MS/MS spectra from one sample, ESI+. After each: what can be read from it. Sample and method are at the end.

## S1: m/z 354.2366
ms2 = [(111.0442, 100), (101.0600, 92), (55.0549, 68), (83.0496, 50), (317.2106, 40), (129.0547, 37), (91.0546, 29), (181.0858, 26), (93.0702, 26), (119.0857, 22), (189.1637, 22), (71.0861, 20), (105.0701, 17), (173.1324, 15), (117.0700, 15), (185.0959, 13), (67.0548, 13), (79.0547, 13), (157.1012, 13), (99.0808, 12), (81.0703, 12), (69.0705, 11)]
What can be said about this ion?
Low-mass fragments fit 173.1324 C13H17+, 119.0857 C9H11+, 117.0700 C9H9+, 105.0701 C8H9+, 99.0808 C6H11O+, 93.0702 C7H9+, 91.0546 C7H7+, 83.0496 C5H7O+, 81.0703 C6H9+, 79.0547 C6H7+, 71.0861 C5H11+, 69.0705 C5H9+, 67.0548 C5H7+, 55.0549 C4H7+. Possible markers: 91.0546 (benzyl or tropylium). No confident formula. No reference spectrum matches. Elutes at 151 s.

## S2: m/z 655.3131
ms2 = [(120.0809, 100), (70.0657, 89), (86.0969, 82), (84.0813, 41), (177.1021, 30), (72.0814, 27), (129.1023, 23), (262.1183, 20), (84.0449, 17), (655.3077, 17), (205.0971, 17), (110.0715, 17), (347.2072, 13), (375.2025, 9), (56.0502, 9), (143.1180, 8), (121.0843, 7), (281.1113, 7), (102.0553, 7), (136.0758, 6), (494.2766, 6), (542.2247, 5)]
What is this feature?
C32H43N6O9+; most likely C32H42N6O9 as [M+H]+. No structure assigned. This scan alone may not settle the call. Estimated probability 0.83. Elutes at 147 s.
Assigned peaks: 56.0502 C3H6N+ | 70.0657 C4H8N+ | 72.0814 C4H10N+ | 84.0449 C4H6NO+ | 84.0813 C5H10N+ | 86.0969 C5H12N+ | 102.0553 C4H8NO2+ | 110.0715 C5H8N3+ | 120.0809 C8H10N+ | 129.1023 C6H13N2O+ | 136.0758 C8H10NO+ | 143.1180 C7H15N2O+ | 177.1021 C10H13N2O+ | 205.0971 C11H13N2O2+ | 262.1183 C13H16N3O3+ | 542.2247 C26H32N5O8+ | 655.3077 C32H43N6O9+ (precursor)
Possible structures for C32H42N6O9 [M+H]+ (probability): CC(C)CC(NC(=O)CNC(=O)C(Cc1ccccc1)NC(=O)CN)C(=O)NC(Cc1ccccc1)C(=O)NC(CC(=O)O)C(=O)O 29% | CCC(C)C(NC(=O)CNC(=O)C(Cc1ccccc1)NC(=O)CN)C(=O)NC(Cc1ccccc1)C(=O)NC(CC(=O)O)C(=O)O (in silico) 3% | other 68%

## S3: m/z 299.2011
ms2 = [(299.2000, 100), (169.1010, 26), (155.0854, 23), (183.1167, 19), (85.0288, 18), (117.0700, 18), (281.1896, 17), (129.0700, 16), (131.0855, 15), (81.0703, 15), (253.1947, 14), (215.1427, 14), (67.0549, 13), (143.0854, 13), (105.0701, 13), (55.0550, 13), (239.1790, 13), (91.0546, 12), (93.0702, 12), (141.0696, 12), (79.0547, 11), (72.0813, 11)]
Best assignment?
Low-mass fragments fit 169.1010 C13H13+, 155.0854 C12H11+, 143.0854 C11H11+, 141.0696 C11H9+, 131.0855 C10H11+, 129.0700 C10H9+, 117.0700 C9H9+, 105.0701 C8H9+, 93.0702 C7H9+, 91.0546 C7H7+, 85.0288 C4H5O2+, 81.0703 C6H9+, 79.0547 C6H7+, 72.0813 C4H10N+, 67.0549 C5H7+, 55.0550 C4H7+. Possible markers: 91.0546 (benzyl or tropylium). No confident formula. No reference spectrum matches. Elutes at 153 s.

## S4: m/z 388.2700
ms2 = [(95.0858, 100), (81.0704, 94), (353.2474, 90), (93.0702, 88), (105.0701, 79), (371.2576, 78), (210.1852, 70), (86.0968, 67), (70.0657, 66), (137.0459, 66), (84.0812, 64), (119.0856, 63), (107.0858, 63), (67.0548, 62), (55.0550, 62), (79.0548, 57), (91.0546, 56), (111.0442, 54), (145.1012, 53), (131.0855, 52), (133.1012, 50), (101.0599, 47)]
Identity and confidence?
Best ion formula, uncertain: C20H38NO6+. This scan alone may not settle the call. Estimated probability 0.83. Elutes at 152 s.
Assigned peaks: 55.0550 C4H7+ | 67.0548 C5H7+ | 79.0548 C6H7+ | 81.0704 C6H9+ | 91.0546 C7H7+ | 93.0702 C7H9+ | 95.0858 C7H11+ | 101.0599 C5H9O2+ | 105.0701 C8H9+ | 107.0858 C8H11+ | 111.0442 C6H7O2+ | 119.0856 C9H11+ | 131.0855 C10H11+ | 133.1012 C10H13+ | 145.1012 C11H13+ | 210.1852 C13H24NO+

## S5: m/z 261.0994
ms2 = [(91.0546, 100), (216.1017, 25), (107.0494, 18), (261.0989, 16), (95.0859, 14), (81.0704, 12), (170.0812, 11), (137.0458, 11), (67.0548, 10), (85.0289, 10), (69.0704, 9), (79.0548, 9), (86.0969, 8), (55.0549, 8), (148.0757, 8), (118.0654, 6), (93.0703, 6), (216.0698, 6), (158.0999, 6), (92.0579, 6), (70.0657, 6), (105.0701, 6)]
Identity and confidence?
Likely Benznidazole, O=C(Cn1ccnc1[N+](=O)[O-])NCc1ccccc1 (C12H12N4O3, [M+H]+). This scan alone may not settle the call. Estimated probability 0.76. Elutes at 149 s.
Assigned peaks: 55.0549 C4H7+ | 67.0548 C5H7+ | 69.0704 C5H9+ | 70.0657 C4H8N+ | 79.0548 C6H7+ (*c1ccccc1) | 81.0704 C6H9+ | 85.0289 C4H5O2+ | 91.0546 C7H7+ benzyl/tropylium | 93.0703 C7H9+ (*Cc1ccccc1) | 105.0701 C8H9+ | 107.0494 C7H7O+ | 118.0654 C8H8N+ | 137.0458 C5H5N4O+ | 148.0757 C9H10NO+ (*CC(=O)NCc1ccccc1) | 216.1017 C11H12N4O+• | 261.0989 C12H13N4O3+ (precursor)
Possible structures for C12H12N4O3 [M+H]+ (probability): Benznidazole, O=C(Cn1ccnc1[N+](=O)[O-])NCc1ccccc1 76% | other 24%

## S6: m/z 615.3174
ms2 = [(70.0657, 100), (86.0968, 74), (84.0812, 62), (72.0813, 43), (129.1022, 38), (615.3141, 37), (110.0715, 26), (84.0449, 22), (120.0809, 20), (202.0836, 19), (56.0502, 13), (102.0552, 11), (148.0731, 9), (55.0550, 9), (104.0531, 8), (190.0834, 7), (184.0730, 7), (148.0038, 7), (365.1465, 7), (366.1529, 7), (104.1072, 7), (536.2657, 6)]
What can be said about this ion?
Best ion formula, uncertain: C33H44N4NaO6+. Another ion of the same compound would help confirm this. Estimated probability 0.62. Elutes at 149 s.
Assigned peaks: 55.0550 C4H7+ | 56.0502 C3H6N+ | 70.0657 C4H8N+ | 72.0813 C4H10N+ | 84.0449 C4H6NO+ | 84.0812 C5H10N+ | 86.0968 C5H12N+ | 102.0552 C4H8NO2+ | 104.1072 C5H14NO+ | 110.0715 C5H8N3+ | 120.0809 C8H10N+ | 129.1022 C6H13N2O+ | 148.0731 C7H11NNaO+ | 615.3141 C33H44N4NaO6+ (precursor)

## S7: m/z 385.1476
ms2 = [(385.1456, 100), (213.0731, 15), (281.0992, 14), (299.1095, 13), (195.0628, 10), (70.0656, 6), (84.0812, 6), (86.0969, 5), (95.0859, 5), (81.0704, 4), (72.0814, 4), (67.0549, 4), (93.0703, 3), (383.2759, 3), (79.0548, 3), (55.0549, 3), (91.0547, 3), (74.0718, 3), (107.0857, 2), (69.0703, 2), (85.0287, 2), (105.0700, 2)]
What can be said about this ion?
Low-mass fragments fit 107.0857 C8H11+, 105.0700 C8H9+, 95.0859 C7H11+, 93.0703 C7H9+, 91.0547 C7H7+, 86.0969 C5H12N+, 85.0287 C4H5O2+, 84.0812 C5H10N+, 81.0704 C6H9+, 79.0548 C6H7+, 74.0718 C2H8N3+, 72.0814 C4H10N+, 70.0656 C4H8N+, 69.0703 C5H9+, 67.0549 C5H7+, 55.0549 C4H7+. Possible markers: 91.0547 (benzyl or tropylium), 84.0812 (lysine or pipecolate immonium), 70.0656 (proline immonium). Tentative formulas, best first: C14H21N6O7+ 0.11. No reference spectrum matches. Elutes at 151 s.

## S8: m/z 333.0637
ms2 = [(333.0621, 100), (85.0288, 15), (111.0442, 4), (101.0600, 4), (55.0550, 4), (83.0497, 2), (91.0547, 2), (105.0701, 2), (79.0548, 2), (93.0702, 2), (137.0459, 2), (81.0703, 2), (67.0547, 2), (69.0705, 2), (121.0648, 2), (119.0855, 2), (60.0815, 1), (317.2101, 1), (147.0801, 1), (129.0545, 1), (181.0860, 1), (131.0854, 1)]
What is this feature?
Low-mass fragments fit 131.0854 C10H11+, 119.0855 C9H11+, 105.0701 C8H9+, 101.0600 C5H9O2+, 93.0702 C7H9+, 91.0547 C7H7+, 85.0288 C4H5O2+, 83.0497 C5H7O+, 81.0703 C6H9+, 79.0548 C6H7+, 69.0705 C5H9+, 67.0547 C5H7+, 60.0815 C3H10N+, 55.0550 C4H7+. Possible markers: 85.0288 (the acylcarnitine marker). No confident formula. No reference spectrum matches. Elutes at 150 s.

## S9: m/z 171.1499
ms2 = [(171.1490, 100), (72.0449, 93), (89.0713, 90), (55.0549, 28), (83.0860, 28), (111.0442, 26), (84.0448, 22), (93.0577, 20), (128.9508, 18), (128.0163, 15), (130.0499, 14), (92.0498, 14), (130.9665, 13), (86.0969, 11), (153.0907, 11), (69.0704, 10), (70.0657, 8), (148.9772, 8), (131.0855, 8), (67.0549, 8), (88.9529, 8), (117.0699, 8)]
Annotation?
C9H19N2O+; most likely C9H18N2O as [M+H]+. No structure assigned. Estimated probability 0.82. Elutes at 150 s.
Assigned peaks: 55.0549 C4H7+ | 67.0549 C5H7+ | 69.0704 C5H9+ | 70.0657 C4H8N+ | 72.0449 C3H6NO+ (C6H13N lost) | 83.0860 C6H11+ (C3H8N2O lost) | 84.0448 C4H6NO+ (C5H13N lost) | 86.0969 C5H12N+ (C4H7NO lost) | 89.0713 C3H9N2O+ (C6H10 lost) | 92.0498 C6H6N+ (C3H13NO lost) | 93.0577 C6H7N+• | 171.1490 C9H19N2O+ (precursor)

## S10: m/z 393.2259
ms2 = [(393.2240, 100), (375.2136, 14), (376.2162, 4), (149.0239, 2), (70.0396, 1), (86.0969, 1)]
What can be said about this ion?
[M+Na]+ of C20H34O6; best candidate, uncertain: 6-keto-PGF1a, CCCCCC(O)C=CC1C(O)CC(O)C1CC(=O)CCCCC(=O)O. Class: Fatty Acyls. Estimated probability 0.64. Elutes at 151 s.
Assigned peaks: 149.0239 C8H5O3+ | 375.2136 C20H32NaO5+ (H2O lost) | 393.2240 C20H34NaO6+ (precursor)
Possible structures for C20H34O6 [M+Na]+ (probability): 6-keto-PGF1a, CCCCCC(O)C=CC1C(O)CC(O)C1CC(=O)CCCCC(=O)O 64% | TXB2, CCCCCC(O)C=CC1OC(O)CC(O)C1CC=CCCCC(=O)O 12% | 19R-Hydroxy-PGE1, CC(O)CCCC(O)C=CC1C(O)CC(=O)C1CCCCCCC(=O)O 6% | other 18%

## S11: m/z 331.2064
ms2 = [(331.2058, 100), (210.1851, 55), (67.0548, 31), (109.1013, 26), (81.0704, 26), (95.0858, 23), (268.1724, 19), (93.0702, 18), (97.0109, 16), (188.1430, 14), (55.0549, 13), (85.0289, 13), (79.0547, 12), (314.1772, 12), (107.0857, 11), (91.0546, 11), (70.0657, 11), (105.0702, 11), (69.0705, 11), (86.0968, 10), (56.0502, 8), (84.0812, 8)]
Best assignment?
C16H31N2O3S+; most likely C16H30N2O3S as [M+H]+. No structure assigned. This scan alone may not settle the call. Estimated probability 0.74. Elutes at 148 s.
Assigned peaks: 55.0549 C4H7+ | 56.0502 C3H6N+ | 67.0548 C5H7+ | 69.0705 C5H9+ | 70.0657 C4H8N+ | 79.0547 C6H7+ | 81.0704 C6H9+ | 84.0812 C5H10N+ | 85.0289 C4H5O2+ | 86.0968 C5H12N+ | 91.0546 C7H7+ | 93.0702 C7H9+ | 95.0858 C7H11+ | 97.0109 C5H5S+ | 105.0702 C8H9+ | 107.0857 C8H11+ | 109.1013 C8H13+ | 188.1430 C13H18N+ | 210.1851 C13H24NO+ | 268.1724 C15H26NOS+ (CH5NO2 lost) | 331.2058 C16H31N2O3S+ (precursor)

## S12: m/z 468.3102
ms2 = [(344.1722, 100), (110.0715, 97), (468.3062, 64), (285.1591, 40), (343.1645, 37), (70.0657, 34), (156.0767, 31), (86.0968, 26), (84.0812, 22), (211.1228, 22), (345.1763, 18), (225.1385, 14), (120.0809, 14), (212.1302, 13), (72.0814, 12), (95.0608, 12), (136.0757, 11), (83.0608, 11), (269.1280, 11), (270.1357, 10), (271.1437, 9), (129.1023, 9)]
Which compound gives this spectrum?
Low-mass fragments fit 156.0767 C6H10N3O2+, 120.0809 C8H10N+, 110.0715 C5H8N3+, 95.0608 C5H7N2+, 86.0968 C5H12N+, 84.0812 C5H10N+, 83.0608 C4H7N2+, 72.0814 C4H10N+, 70.0657 C4H8N+. Possible markers: 110.0715 (histidine immonium), 84.0812 (lysine or pipecolate immonium), 70.0657 (proline immonium). No confident formula. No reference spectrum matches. Elutes at 147 s.

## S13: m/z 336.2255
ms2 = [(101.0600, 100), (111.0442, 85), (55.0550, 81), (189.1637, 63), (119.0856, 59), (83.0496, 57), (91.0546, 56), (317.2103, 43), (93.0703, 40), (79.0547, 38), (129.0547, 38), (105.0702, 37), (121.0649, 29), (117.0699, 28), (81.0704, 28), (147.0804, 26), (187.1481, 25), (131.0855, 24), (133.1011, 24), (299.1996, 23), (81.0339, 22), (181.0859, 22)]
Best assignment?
Composition C20H31O4+; not identified further. The selected precursor is its M+1 isotope peak. Estimated probability 0.93. Elutes at 151 s.

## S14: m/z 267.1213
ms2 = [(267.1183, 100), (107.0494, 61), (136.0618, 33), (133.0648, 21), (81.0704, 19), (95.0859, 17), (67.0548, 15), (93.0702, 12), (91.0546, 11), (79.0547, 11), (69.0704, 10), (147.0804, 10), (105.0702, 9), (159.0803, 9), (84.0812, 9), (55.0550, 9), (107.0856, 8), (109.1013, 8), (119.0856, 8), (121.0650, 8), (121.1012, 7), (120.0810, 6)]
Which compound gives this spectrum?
Low-mass fragments fit 121.1012 C9H13+, 120.0810 C8H10N+, 119.0856 C9H11+, 109.1013 C8H13+, 107.0856 C8H11+, 105.0702 C8H9+, 95.0859 C7H11+, 93.0702 C7H9+, 91.0546 C7H7+, 84.0812 C5H10N+, 81.0704 C6H9+, 79.0547 C6H7+, 69.0704 C5H9+, 67.0548 C5H7+, 55.0550 C4H7+. Possible markers: 91.0546 (benzyl or tropylium). No confident formula. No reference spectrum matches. Elutes at 149 s.

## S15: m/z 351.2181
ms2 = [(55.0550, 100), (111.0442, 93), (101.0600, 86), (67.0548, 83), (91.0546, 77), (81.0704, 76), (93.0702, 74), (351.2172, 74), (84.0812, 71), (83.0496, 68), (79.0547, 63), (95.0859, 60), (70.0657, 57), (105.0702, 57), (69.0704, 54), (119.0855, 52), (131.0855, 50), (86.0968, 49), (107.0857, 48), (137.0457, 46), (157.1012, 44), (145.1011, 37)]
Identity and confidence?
Low-mass fragments fit 157.1012 C12H13+, 145.1011 C11H13+, 131.0855 C10H11+, 119.0855 C9H11+, 107.0857 C8H11+, 105.0702 C8H9+, 95.0859 C7H11+, 93.0702 C7H9+, 91.0546 C7H7+, 86.0968 C5H12N+, 84.0812 C5H10N+, 83.0496 C5H7O+, 81.0704 C6H9+, 79.0547 C6H7+, 70.0657 C4H8N+, 69.0704 C5H9+, 67.0548 C5H7+, 55.0550 C4H7+. Possible markers: 91.0546 (benzyl or tropylium), 86.0968 (leucine or isoleucine immonium), 84.0812 (lysine or pipecolate immonium). No confident formula. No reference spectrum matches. Elutes at 149 s.

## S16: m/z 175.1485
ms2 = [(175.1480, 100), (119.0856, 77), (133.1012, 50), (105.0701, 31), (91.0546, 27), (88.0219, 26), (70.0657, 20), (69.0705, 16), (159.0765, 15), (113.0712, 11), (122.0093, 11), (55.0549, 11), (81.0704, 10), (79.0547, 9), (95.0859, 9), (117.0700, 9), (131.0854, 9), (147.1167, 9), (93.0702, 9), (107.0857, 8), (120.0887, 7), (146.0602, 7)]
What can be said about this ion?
Precursor loses C2H4 to 147.1167, C3H6 to 133.1012, C4H8 to 119.0856, C5H8 to 107.0857. Low-mass fragments fit 147.1167 C11H15+, 133.1012 C10H13+, 131.0854 C10H11+, 119.0856 C9H11+, 117.0700 C9H9+, 107.0857 C8H11+, 105.0701 C8H9+, 95.0859 C7H11+, 93.0702 C7H9+, 91.0546 C7H7+, 81.0704 C6H9+, 79.0547 C6H7+, 69.0705 C5H9+, 55.0549 C4H7+. Possible markers: 91.0546 (benzyl or tropylium). No confident formula. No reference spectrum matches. Elutes at 152 s.

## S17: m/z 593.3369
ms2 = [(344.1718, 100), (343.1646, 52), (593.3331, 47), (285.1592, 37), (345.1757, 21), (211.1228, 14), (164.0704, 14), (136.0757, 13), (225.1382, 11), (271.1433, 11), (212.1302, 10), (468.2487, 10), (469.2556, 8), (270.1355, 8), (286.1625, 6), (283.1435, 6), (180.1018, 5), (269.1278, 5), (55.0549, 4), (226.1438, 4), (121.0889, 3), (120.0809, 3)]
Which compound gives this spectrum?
C33H45N4O6+; most likely C33H44N4O6 as [M+H]+. No structure assigned. Estimated probability 0.74. Elutes at 147 s.
Assigned peaks: 136.0757 C8H10NO+ | 164.0704 C9H10NO2+ | 180.1018 C10H14NO2+ | 211.1228 C14H15N2+ | 212.1302 C14H16N2+• | 225.1382 C15H17N2+ | 269.1278 C16H17N2O2+ | 270.1355 C13H20NO5+ | 271.1433 C16H19N2O2+ | 283.1435 C17H19N2O2+ | 285.1592 C17H21N2O2+ | 343.1646 C19H23N2O4+ | 344.1718 C14H24N4O6+• | 468.2487 C26H34N3O5+ | 593.3331 C33H45N4O6+ (precursor)
Possible structures for C33H44N4O6 [M+H]+ (probability): CCC1=C(C)C(CC2=NC(=Cc3[nH]c(CC4NC(=O)C(C)C4CC)c(C)c3CCC(=O)O)C(CCC(=O)O)=C2C)NC1=O (in silico) 17% | other 83%

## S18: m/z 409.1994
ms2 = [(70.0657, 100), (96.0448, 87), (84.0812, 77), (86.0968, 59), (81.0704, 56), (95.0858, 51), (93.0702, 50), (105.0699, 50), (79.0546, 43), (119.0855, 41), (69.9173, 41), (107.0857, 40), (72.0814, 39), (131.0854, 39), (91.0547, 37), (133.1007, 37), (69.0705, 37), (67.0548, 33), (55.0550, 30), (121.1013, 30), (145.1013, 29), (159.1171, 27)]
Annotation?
Low-mass fragments fit 159.1171 C12H15+, 145.1013 C11H13+, 133.1007 C10H13+, 131.0854 C10H11+, 121.1013 C9H13+, 119.0855 C9H11+, 107.0857 C8H11+, 105.0699 C8H9+, 96.0448 C5H6NO+, 95.0858 C7H11+, 93.0702 C7H9+, 91.0547 C7H7+, 86.0968 C5H12N+, 84.0812 C5H10N+, 81.0704 C6H9+, 79.0546 C6H7+, 72.0814 C4H10N+, 70.0657 C4H8N+, 69.0705 C5H9+, 67.0548 C5H7+, 55.0550 C4H7+. Possible markers: 91.0547 (benzyl or tropylium), 84.0812 (lysine or pipecolate immonium), 70.0657 (proline immonium). No confident formula. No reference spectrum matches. Elutes at 152 s.

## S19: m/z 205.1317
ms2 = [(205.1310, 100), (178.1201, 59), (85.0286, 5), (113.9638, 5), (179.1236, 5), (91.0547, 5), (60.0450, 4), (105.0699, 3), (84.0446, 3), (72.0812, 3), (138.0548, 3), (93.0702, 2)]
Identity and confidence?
Composition C10H18N2NaO+; not identified further. This scan alone may not settle the call. Estimated probability 0.93. Elutes at 152 s.
Assigned peaks: 60.0450 C2H6NO+ | 72.0812 C4H10N+ | 84.0446 C4H6NO+ | 91.0547 C7H7+ | 93.0702 C7H9+ | 105.0699 C8H9+ | 178.1201 C9H17NNaO+ (HCN lost) | 205.1310 C10H18N2NaO+ (precursor)

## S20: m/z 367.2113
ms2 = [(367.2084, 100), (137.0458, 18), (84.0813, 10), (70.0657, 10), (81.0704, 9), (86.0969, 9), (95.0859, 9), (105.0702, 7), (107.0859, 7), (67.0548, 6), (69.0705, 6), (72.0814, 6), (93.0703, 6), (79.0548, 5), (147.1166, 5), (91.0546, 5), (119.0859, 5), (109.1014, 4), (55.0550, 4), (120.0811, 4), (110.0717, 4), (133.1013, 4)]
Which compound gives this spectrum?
Low-mass fragments fit 147.1166 C11H15+, 133.1013 C10H13+, 120.0811 C8H10N+, 119.0859 C9H11+, 109.1014 C8H13+, 107.0859 C8H11+, 105.0702 C8H9+, 95.0859 C7H11+, 93.0703 C7H9+, 91.0546 C7H7+, 86.0969 C5H12N+, 84.0813 C5H10N+, 81.0704 C6H9+, 79.0548 C6H7+, 72.0814 C4H10N+, 70.0657 C4H8N+, 69.0705 C5H9+, 67.0548 C5H7+, 55.0550 C4H7+. Possible markers: 120.0811 (phenylalanine immonium), 91.0546 (benzyl or tropylium), 86.0969 (leucine or isoleucine immonium). Tentative formulas, best first: C21H27N4O2+ 0.27. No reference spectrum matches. Elutes at 148 s.

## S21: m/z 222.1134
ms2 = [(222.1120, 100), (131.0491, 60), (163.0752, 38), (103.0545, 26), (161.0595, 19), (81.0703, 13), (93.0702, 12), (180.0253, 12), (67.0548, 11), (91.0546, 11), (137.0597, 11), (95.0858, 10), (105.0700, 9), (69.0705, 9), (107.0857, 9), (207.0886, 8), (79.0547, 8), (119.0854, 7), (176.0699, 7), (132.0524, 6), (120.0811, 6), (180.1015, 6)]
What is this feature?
C12H16NO3+; most likely C12H15NO3 as [M+H]+. No structure assigned. Estimated probability 0.73. Elutes at 150 s.
Assigned peaks: 67.0548 C5H7+ | 69.0705 C5H9+ | 79.0547 C6H7+ | 81.0703 C6H9+ | 91.0546 C7H7+ | 93.0702 C7H9+ | 95.0858 C7H11+ | 103.0545 C8H7+ | 105.0700 C8H9+ | 107.0857 C8H11+ | 119.0854 C9H11+ | 120.0811 C8H10N+ | 131.0491 C9H7O+ (C3H9NO2 lost) | 137.0597 C8H9O2+ (C4H7NO lost) | 161.0595 C10H9O2+ (C2H7NO lost) | 163.0752 C10H11O2+ (C2H5NO lost) | 180.1015 C10H14NO2+ (C2H2O lost) | 207.0886 C11H13NO3+• | 222.1120 C12H16NO3+ (precursor)
Possible structures for C12H15NO3 [M+H]+ (probability): N-[3-(4-hydroxy-3-methoxyphenyl)prop-2-enyl]acetamide, COc1cc(C=CCNC(C)=O)ccc1O 39% | N-[3-(3-hydroxy-4-methoxyphenyl)prop-2-enyl]acetamide, COc1ccc(C=CCNC(C)=O)cc1O 7% | methyl 4-(2-acetamidoethyl)benzoate, COC(=O)c1ccc(CCNC(C)=O)cc1 5% | other 49%

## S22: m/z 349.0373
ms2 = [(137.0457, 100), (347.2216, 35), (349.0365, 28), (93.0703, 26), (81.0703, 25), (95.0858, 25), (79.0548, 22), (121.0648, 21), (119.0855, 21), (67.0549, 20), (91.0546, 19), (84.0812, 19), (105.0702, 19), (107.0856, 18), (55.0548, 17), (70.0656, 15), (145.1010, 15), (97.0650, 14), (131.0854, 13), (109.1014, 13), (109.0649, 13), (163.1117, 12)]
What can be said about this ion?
Likely Sulfadimethoxine, COc1cc(NS(=O)(=O)c2ccc(N)cc2)nc(OC)n1 (C12H14N4O4S, [M+K]+). This scan alone may not settle the call. Estimated probability 0.75. Elutes at 151 s.
Assigned peaks: 55.0548 C4H7+ | 67.0549 C5H7+ | 70.0656 C4H8N+ | 79.0548 C6H7+ | 81.0703 C6H9+ | 84.0812 C5H10N+ | 91.0546 C7H7+ | 93.0703 C7H9+ | 95.0858 C7H11+ | 97.0650 C6H9O+ | 105.0702 C8H9+ | 107.0856 C8H11+ | 109.0649 C7H9O+ | 109.1014 C8H13+ | 119.0855 C9H11+ | 121.0648 C8H9O+ | 131.0854 C10H11+ | 137.0457 C5H5N4O+ | 163.1117 C9H13N3+• | 349.0365 C12H14KN4O4S+ (precursor)
Possible structures for C12H14N4O4S [M+K]+ (probability): Sulfadimethoxine, COc1cc(NS(=O)(=O)c2ccc(N)cc2)nc(OC)n1 75% | other 25%

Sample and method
Source: Mus musculus
Instrument: Q Exactive Plus
Intestine segment position: A
Treatment: benznidazole
Time: 10 days of treatment
Material: large intestine tissue
Health: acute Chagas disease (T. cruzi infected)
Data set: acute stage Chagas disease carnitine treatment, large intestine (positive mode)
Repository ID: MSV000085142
